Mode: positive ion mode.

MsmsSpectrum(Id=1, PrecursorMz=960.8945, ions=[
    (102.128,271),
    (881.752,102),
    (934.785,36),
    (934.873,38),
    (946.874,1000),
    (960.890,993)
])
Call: Ion formula probably C61H118NO6+. It comes off at 10.7 min.
Peaks: 960.890 = C61H118NO6+ precursor | 946.874 = C60H116NO6+

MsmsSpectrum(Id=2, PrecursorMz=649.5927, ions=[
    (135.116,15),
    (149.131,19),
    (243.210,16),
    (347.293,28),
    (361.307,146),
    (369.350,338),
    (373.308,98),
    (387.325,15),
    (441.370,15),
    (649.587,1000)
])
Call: Tentatively the lipid CE 18:2 (C45H76O2, [M+H]+). It comes off at 10.7 min.
Peaks: 649.587 = C45H77O2+ precursor | 441.370 = C30H49O2+ | 387.325 = C26H43O2+ | 373.308 = C25H41O2+ | 369.350 = C27H45+ | 361.307 = C24H41O2+ | 347.293 = C23H39O2+ | 243.210 = C18H27+ | 135.116 = C10H15+

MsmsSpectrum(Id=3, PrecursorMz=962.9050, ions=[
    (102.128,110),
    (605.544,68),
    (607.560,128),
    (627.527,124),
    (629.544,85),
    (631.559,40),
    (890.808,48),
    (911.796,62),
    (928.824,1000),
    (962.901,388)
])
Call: Ion formula probably C61H120NO6+. Some main peaks are unassigned, so the spectrum may be mixed. It comes off at 10.8 min.

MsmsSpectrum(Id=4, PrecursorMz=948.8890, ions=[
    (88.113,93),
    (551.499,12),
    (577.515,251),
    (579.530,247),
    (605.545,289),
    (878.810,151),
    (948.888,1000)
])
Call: Ion formula C60H118NO6+; adduct and structure open. Likely class: Glycerolipids. This scan alone may not settle the call. It comes off at 10.9 min.
Peaks: 948.888 = C60H118NO6+ precursor | 878.810 = C55H108NO6+ | 605.545 = C39H73O4+ | 579.530 = C37H71O4+ | 577.515 = C37H69O4+ | 551.499 = C35H67O4+

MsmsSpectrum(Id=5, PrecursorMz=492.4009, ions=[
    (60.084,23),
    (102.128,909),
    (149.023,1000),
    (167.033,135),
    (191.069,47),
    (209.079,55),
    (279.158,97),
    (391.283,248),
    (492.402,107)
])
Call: Ion formula probably C30H54NO4+. This scan alone may not settle the call. It comes off at 10.9 min.
Peaks: 492.402 = C30H54NO4+ precursor | 391.283 = C24H39O4+ | 279.158 = C16H23O4+ | 209.079 = C11H13O4+ | 191.069 = C11H11O3+ | 167.033 = C8H7O4+ | 149.023 = C8H5O3+

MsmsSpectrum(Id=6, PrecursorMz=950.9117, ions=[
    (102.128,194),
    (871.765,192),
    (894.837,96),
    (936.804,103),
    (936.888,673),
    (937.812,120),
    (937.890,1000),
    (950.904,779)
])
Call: Ion formula C60H120NO6+; adduct and structure open. This scan alone may not settle the call. It comes off at 11.0 min.

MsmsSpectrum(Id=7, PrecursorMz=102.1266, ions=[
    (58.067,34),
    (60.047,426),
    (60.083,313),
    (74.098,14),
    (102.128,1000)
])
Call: Ion formula probably C6H16N+. Possibly formed in the source. It comes off at 11.1 min.

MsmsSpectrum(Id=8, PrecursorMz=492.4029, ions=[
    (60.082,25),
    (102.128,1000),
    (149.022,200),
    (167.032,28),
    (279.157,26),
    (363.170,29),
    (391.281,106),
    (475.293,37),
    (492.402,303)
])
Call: Ion formula C30H54NO4+; adduct and structure open. This scan alone may not settle the call. It comes off at 11.3 min.
Peaks: 492.402 = C30H54NO4+ precursor | 391.281 = C24H39O4+ | 149.022 = C8H5O3+

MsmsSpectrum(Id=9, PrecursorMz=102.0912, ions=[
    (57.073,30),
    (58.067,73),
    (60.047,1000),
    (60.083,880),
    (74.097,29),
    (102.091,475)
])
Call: Ion formula probably C5H12NO+. It comes off at 11.3 min.

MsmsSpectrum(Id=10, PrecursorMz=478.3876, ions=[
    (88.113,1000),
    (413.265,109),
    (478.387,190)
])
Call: Ion formula probably C29H52NO4+. This scan alone may not settle the call. It comes off at 11.3 min.

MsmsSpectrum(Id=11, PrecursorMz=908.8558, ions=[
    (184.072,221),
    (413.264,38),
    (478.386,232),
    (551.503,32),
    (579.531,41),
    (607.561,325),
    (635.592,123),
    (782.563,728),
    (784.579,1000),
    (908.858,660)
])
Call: Ion formula probably C57H114NO6+. This scan alone may not settle the call. Some main peaks are unassigned, so the spectrum may be mixed. It comes off at 11.4 min.

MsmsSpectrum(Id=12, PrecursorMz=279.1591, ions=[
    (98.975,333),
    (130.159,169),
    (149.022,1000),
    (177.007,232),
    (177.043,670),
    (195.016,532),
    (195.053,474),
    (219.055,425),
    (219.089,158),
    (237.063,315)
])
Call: C16H23O4+; most likely C16H22O4 as [M+H]+. No structure assigned. Some main peaks are unassigned, so the spectrum may be mixed. It comes off at 11.6 min.

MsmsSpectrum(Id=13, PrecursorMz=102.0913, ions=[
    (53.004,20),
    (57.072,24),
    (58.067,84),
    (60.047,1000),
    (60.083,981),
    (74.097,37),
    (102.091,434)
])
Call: Ion formula probably C5H12NO+. It comes off at 13.8 min.

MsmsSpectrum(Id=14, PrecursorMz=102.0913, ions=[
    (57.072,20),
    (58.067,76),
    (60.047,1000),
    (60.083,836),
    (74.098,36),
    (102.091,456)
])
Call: Ion formula probably C5H12NO+. It comes off at 17.5 min.

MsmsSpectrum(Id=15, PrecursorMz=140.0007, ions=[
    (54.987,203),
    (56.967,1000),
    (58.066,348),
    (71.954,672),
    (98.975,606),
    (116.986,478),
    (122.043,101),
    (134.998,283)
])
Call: Reads as inorganic or metal-containing ion. It comes off at 18.2 min.

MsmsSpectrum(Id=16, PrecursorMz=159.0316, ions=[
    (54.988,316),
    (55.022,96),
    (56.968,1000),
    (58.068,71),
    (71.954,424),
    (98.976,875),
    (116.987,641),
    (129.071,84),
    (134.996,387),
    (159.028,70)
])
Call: Reads as inorganic or metal-containing ion. It comes off at 18.2 min.

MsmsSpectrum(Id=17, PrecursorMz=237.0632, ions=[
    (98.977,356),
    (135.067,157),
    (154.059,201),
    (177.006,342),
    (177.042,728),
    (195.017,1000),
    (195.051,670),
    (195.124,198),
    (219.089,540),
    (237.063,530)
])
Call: Reads as metal adduct ion. It comes off at 18.3 min.

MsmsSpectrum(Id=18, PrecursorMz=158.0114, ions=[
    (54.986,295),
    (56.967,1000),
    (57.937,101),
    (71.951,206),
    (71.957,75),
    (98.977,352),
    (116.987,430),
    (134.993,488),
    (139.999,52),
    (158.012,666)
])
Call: Reads as inorganic or metal-containing ion. It comes off at 18.3 min.

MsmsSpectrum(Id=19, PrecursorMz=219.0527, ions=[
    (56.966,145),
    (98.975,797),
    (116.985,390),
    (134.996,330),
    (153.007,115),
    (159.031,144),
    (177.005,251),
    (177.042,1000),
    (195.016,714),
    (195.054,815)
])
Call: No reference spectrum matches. No confident formula. Losses from the precursor: C2H2O to 177.042, C3H6 to 177.005, C2H4O2 to 159.031. It comes off at 18.3 min.

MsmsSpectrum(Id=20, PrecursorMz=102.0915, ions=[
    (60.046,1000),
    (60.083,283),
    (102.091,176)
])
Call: Ion formula probably C5H12NO+. Some main peaks are unassigned, so the spectrum may be mixed. It comes off at 18.4 min.

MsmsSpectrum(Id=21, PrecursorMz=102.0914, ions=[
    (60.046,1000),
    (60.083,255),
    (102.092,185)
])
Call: Ion formula probably C5H12NO+. Some main peaks are unassigned, so the spectrum may be mixed. It comes off at 19.0 min.

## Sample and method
Sample origin: Homo sapiens
Material: plasma
Data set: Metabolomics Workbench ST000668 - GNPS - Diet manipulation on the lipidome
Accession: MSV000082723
